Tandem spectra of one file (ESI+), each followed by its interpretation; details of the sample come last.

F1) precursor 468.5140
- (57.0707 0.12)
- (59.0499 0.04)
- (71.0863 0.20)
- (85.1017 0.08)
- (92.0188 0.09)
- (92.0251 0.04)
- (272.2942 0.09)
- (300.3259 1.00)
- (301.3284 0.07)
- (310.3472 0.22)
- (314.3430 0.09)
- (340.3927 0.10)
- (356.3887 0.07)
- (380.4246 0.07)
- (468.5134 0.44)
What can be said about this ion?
Composition C31H66NO+; not identified further. tR 18.7 min.

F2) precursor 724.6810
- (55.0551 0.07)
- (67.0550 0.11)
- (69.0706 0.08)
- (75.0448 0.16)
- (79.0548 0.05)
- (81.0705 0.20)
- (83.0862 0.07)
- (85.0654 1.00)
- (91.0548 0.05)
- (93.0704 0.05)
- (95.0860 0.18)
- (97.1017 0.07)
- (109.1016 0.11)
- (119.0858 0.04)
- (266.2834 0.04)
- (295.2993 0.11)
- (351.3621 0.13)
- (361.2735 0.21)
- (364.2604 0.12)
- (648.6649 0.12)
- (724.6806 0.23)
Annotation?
Ion formula probably C45H90NO5+. Estimated probability 0.83. tR 18.8 min.
Annotated peaks: 55.0551 C4H7+; 67.0550 C5H7+; 69.0706 C5H9+; 75.0448 C3H7O2+; 79.0548 C6H7+; 81.0705 C6H9+; 83.0862 C6H11+; 85.0654 C5H9O+; 91.0548 C7H7+; 93.0704 C7H9+; 95.0860 C7H11+; 97.1017 C7H13+; 109.1016 C8H13+; 119.0858 C9H11+; 351.3621 C24H47O+; 724.6806 C45H90NO5+ (precursor)

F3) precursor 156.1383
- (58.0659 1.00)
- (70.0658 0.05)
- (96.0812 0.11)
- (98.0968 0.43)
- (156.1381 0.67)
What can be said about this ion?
Tentatively Triacetonamine, CC1(C)CC(=O)CC(C)(C)N1 (C9H17NO, [M+H]+). Estimated probability 0.66. tR 18.7 min.
Possible structures for C9H17NO [M+H]+ (probability): Triacetonamine, CC1(C)CC(=O)CC(C)(C)N1 0.66; other 0.34
Annotated peaks: 58.0659 C3H8N+; 70.0658 C4H8N+; 96.0812 C6H10N+; 98.0968 C6H12N+; 156.1381 C9H18NO+ (precursor)

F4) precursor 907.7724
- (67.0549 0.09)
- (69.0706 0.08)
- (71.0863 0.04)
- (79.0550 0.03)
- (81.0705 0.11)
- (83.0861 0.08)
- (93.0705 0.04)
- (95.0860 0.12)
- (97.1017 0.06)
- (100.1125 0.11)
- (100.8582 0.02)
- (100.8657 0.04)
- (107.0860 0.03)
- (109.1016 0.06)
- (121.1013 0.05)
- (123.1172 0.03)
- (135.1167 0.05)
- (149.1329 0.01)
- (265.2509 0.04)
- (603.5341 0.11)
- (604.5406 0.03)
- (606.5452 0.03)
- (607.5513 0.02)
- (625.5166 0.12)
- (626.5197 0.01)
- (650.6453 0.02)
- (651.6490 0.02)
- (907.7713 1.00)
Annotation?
Ion C57H104NaO6+, likely [M+Na]+ of C57H104O6; structure open. Likely class: Glycerolipids. Estimated probability 0.92. tR 18.8 min.
Annotated peaks: 67.0549 C5H7+; 69.0706 C5H9+; 71.0863 C5H11+; 79.0550 C6H7+; 81.0705 C6H9+; 83.0861 C6H11+; 93.0705 C7H9+; 95.0860 C7H11+; 97.1017 C7H13+; 107.0860 C8H11+; 109.1016 C8H13+; 121.1013 C9H13+; 123.1172 C9H15+; 135.1167 C10H15+; 149.1329 C11H17+; 265.2509 C16H34NaO+; 603.5341 C37H72NaO4+; 625.5166 C39H70NaO4+; 907.7713 C57H104NaO6+ (precursor)

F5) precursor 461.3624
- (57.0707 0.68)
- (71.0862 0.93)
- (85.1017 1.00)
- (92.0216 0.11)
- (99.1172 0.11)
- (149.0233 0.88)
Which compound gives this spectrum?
Tentatively CC(C)CCCCCCCCOC(=O)c1ccccc1C(=O)OCCCCCCCC(C)C or a related isomer (C29H48O4, [M+H]+). Likely class: Benzene and substituted derivatives. Estimated probability 0.51. tR 18.9 min.
Possible structures for C29H48O4 [M+H]+ (probability): CC(C)CCCCCCCCOC(=O)c1ccccc1C(=O)OCCCCCCCC(C)C 0.16; 1-O-decyl 2-O-undecyl benzene-1,2-dicarboxylate, CCCCCCCCCCCOC(=O)c1ccccc1C(=O)OCCCCCCCCCC 0.08; CC(C)CCCCCCCCCCOC(=O)c1ccccc1C(=O)OCCCCCC(C)C 0.05; 1-O-decyl 2-O-(9-methyldecyl) benzene-1,2-dicarboxylate, CCCCCCCCCCOC(=O)c1ccccc1C(=O)OCCCCCCCCC(C)C 0.04; 2-O-(8-methylnonyl) 1-O-undecyl benzene-1,2-dicarboxylate, CCCCCCCCCCCOC(=O)c1ccccc1C(=O)OCCCCCCCC(C)C 0.03; other 0.64
Annotated peaks: 57.0707 C4H9+; 71.0862 C5H11+; 85.1017 C6H13+; 99.1172 C7H15+; 149.0233 C8H5O3+

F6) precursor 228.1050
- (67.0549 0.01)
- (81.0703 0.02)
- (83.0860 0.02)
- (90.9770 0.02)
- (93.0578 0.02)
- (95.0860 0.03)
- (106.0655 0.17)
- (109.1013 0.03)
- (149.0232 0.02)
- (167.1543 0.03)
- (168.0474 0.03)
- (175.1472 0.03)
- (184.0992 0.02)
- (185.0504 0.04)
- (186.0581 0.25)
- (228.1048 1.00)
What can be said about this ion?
Ion formula probably C11H18NO2S+. This spectrum alone may not be enough to confirm it. Estimated probability 0.79. tR 18.8 min.
Annotated peaks: 67.0549 C5H7+; 81.0703 C6H9+; 83.0860 C6H11+; 95.0860 C7H11+; 106.0655 C7H8N+; 109.1013 C8H13+; 168.0474 C8H10NOS+; 185.0504 C8H11NO2S+•; 186.0581 C8H12NO2S+; 228.1048 C11H18NO2S+ (precursor)

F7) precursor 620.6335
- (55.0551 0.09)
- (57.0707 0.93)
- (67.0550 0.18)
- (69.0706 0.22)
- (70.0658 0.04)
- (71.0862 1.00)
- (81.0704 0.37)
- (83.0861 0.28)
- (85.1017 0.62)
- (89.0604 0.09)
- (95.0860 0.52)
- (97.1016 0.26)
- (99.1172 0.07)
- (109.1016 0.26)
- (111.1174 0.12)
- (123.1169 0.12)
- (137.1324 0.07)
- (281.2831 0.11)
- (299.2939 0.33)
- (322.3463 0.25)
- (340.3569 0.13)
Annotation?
Low-mass fragments fit 137.1324 C10H17+, 123.1169 C9H15+, 111.1174 C8H15+, 109.1016 C8H13+, 99.1172 C7H15+, 97.1016 C7H13+, 95.0860 C7H11+, 89.0604 C4H9O2+, 85.1017 C6H13+, 83.0861 C6H11+, 81.0704 C6H9+, 71.0862 C5H11+, 69.0706 C5H9+, 67.0550 C5H7+. No formula scored well. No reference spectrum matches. tR 18.7 min.

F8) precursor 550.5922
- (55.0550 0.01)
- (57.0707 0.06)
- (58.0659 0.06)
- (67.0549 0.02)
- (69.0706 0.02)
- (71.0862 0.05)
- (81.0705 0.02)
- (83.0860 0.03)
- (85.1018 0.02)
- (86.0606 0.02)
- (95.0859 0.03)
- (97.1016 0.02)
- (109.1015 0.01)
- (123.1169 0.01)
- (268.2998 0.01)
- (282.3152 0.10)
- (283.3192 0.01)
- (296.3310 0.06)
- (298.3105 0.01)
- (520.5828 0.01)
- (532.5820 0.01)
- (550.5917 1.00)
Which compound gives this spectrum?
Composition C37H76NO+; not identified further. Estimated probability 0.92. tR 18.6 min.
Annotated peaks: 55.0550 C4H7+; 57.0707 C4H9+; 58.0659 C3H8N+; 67.0549 C5H7+; 69.0706 C5H9+; 71.0862 C5H11+; 81.0705 C6H9+; 83.0860 C6H11+; 85.1018 C6H13+; 86.0606 C4H8NO+; 95.0859 C7H11+; 97.1016 C7H13+; 109.1015 C8H13+; 123.1169 C9H15+; 268.2998 C18H38N+; 298.3105 C19H40NO+; 520.5828 C36H74N+; 532.5820 C37H74N+; 550.5917 C37H76NO+ (precursor)

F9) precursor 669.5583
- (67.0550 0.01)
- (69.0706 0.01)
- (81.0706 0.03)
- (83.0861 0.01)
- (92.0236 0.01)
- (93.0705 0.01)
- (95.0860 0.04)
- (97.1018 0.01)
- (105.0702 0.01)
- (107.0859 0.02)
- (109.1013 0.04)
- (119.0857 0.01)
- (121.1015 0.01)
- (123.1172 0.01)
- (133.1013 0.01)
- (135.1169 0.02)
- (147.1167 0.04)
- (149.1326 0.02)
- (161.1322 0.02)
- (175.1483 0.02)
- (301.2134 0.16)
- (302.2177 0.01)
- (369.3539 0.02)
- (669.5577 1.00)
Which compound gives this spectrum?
Composition C45H74NaO2+; not identified further. Likely class: Steroids and steroid derivatives. Estimated probability 0.96. tR 18.8 min.
Annotated peaks: 67.0550 C5H7+; 69.0706 C5H9+; 81.0706 C6H9+; 83.0861 C6H11+; 93.0705 C7H9+; 95.0860 C7H11+; 97.1018 C7H13+; 105.0702 C8H9+; 107.0859 C8H11+; 109.1013 C8H13+; 119.0857 C9H11+; 121.1015 C9H13+; 123.1172 C9H15+; 133.1013 C10H13+; 135.1169 C10H15+; 147.1167 C11H15+; 149.1326 C11H17+; 161.1322 C12H17+; 175.1483 C13H19+; 369.3539 C27H45+; 669.5577 C45H74NaO2+ (precursor)

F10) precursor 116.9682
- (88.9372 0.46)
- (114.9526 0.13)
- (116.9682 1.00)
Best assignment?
Likely inorganic or metal-containing ion. Estimated probability 0.80. tR 18.8 min.

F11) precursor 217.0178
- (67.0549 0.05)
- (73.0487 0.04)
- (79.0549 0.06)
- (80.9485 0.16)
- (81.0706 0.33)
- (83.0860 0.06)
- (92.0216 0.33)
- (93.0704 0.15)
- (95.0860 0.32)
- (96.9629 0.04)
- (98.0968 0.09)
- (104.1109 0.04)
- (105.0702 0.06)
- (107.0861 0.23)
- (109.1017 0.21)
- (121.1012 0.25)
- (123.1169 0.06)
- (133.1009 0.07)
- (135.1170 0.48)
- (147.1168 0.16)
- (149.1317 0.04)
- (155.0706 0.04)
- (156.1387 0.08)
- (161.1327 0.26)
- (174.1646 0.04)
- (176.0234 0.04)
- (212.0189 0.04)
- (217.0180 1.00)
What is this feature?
Likely inorganic or metal-containing ion. A better scan would help confirm this. Estimated probability 0.78. tR 18.9 min.

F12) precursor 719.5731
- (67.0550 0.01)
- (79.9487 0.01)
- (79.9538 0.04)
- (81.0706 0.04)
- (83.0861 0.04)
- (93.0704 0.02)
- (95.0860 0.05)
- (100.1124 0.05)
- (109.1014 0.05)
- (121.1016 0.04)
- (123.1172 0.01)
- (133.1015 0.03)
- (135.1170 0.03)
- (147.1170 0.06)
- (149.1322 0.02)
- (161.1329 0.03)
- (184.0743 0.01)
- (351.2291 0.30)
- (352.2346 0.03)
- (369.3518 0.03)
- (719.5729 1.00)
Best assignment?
Ion formula probably C49H76NaO2+. Likely class: Steroids and steroid derivatives. Estimated probability 0.81. tR 18.7 min.
Annotated peaks: 67.0550 C5H7+; 81.0706 C6H9+; 83.0861 C6H11+; 93.0704 C7H9+; 95.0860 C7H11+; 109.1014 C8H13+; 121.1016 C9H13+; 123.1172 C9H15+; 133.1015 C10H13+; 135.1170 C10H15+; 147.1170 C11H15+; 149.1322 C11H17+; 161.1329 C12H17+; 369.3518 C27H45+; 719.5729 C49H76NaO2+ (precursor)

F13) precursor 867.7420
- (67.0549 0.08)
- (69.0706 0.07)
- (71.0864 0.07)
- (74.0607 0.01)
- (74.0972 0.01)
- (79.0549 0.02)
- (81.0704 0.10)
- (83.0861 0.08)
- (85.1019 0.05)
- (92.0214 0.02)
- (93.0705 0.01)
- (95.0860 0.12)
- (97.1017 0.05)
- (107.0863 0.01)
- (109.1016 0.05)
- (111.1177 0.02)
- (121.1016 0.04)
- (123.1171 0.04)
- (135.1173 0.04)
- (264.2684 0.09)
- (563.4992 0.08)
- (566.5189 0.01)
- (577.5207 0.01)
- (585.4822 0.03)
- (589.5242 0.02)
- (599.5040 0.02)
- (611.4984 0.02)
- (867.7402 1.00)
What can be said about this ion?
Ion C54H100NaO6+, likely [M+Na]+ of C54H100O6; structure open. Likely class: Glycerolipids. Estimated probability 0.88. tR 18.7 min.
Annotated peaks: 67.0549 C5H7+; 69.0706 C5H9+; 71.0864 C5H11+; 79.0549 C6H7+; 81.0704 C6H9+; 83.0861 C6H11+; 85.1019 C6H13+; 93.0705 C7H9+; 95.0860 C7H11+; 97.1017 C7H13+; 107.0863 C8H11+; 109.1016 C8H13+; 111.1177 C8H15+; 121.1016 C9H13+; 123.1171 C9H15+; 135.1173 C10H15+; 577.5207 C37H69O4+; 867.7402 C54H100NaO6+ (precursor)

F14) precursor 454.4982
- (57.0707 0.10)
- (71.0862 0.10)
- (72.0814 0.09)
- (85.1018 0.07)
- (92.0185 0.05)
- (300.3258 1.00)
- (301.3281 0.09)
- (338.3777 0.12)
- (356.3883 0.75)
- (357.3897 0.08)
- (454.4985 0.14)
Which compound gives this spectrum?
Composition C30H64NO+; not identified further. tR 18.6 min.

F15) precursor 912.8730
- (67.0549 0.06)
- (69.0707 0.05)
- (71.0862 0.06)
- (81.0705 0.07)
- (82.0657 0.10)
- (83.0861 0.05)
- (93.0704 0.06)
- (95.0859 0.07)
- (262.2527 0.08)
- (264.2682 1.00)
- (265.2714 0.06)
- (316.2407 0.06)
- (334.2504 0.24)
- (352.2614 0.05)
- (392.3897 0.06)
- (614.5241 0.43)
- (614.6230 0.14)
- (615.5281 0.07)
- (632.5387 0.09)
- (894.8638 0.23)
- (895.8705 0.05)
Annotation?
Ion formula probably C60H114NO4+. tR 18.9 min.

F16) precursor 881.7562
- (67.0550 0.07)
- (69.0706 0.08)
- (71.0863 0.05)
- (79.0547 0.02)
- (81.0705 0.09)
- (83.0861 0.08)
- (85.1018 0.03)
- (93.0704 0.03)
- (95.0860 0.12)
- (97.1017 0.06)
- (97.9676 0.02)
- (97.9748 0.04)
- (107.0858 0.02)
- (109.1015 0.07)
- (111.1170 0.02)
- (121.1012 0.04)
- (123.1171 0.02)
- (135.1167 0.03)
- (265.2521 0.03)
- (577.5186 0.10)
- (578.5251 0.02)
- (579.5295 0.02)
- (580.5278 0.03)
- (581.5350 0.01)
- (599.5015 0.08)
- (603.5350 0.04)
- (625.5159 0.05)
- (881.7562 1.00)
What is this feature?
Ion C55H102NaO6+, likely [M+Na]+ of C55H102O6; structure open. Likely class: Glycerolipids. Estimated probability 0.90. tR 18.9 min.
Annotated peaks: 67.0550 C5H7+; 69.0706 C5H9+; 71.0863 C5H11+; 79.0547 C6H7+; 81.0705 C6H9+; 83.0861 C6H11+; 85.1018 C6H13+; 93.0704 C7H9+; 95.0860 C7H11+; 97.1017 C7H13+; 107.0858 C8H11+; 109.1015 C8H13+; 111.1170 C8H15+; 121.1012 C9H13+; 123.1171 C9H15+; 135.1167 C10H15+; 577.5186 C35H70NaO4+; 599.5015 C37H68NaO4+; 881.7562 C55H102NaO6+ (precursor)

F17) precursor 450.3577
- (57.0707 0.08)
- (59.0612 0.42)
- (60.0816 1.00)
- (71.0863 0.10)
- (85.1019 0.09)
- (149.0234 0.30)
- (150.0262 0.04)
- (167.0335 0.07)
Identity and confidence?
Low-mass fragments fit 149.0234 C8H5O3+, 85.1019 C6H13+, 71.0863 C5H11+. No formula scored well. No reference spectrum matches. tR 18.7 min.

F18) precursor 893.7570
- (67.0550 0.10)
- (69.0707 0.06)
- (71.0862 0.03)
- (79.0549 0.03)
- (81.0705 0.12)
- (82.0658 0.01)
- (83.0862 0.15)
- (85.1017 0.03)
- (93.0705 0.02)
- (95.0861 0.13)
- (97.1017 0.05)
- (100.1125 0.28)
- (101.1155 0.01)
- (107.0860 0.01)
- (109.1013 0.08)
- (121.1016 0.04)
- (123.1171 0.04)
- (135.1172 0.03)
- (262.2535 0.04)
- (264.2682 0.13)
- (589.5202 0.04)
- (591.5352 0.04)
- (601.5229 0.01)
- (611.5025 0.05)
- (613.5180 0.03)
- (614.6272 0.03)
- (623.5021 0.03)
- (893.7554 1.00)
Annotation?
Composition C56H102NaO6+; not identified further. Likely class: Glycerolipids. Estimated probability 0.92. tR 18.8 min.
Annotated peaks: 67.0550 C5H7+; 69.0707 C5H9+; 71.0862 C5H11+; 79.0549 C6H7+; 81.0705 C6H9+; 83.0862 C6H11+; 85.1017 C6H13+; 93.0705 C7H9+; 95.0861 C7H11+; 97.1017 C7H13+; 107.0860 C8H11+; 109.1013 C8H13+; 121.1016 C9H13+; 123.1171 C9H15+; 135.1172 C10H15+; 601.5229 C39H69O4+; 611.5025 C38H68NaO4+; 613.5180 C38H70NaO4+; 623.5021 C39H68NaO4+; 893.7554 C56H102NaO6+ (precursor)

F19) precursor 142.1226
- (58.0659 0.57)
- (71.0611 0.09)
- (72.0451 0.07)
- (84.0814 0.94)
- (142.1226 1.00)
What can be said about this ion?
Ion C8H16NO+, likely [M+H]+ of C8H15NO; structure open. Estimated probability 0.72. tR 18.7 min.
Annotated peaks: 58.0659 C3H8N+; 72.0451 C3H6NO+; 84.0814 C5H10N+; 142.1226 C8H16NO+ (precursor)

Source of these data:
Source: Homo sapiens
Acquired on: Q-Exactive MS
Study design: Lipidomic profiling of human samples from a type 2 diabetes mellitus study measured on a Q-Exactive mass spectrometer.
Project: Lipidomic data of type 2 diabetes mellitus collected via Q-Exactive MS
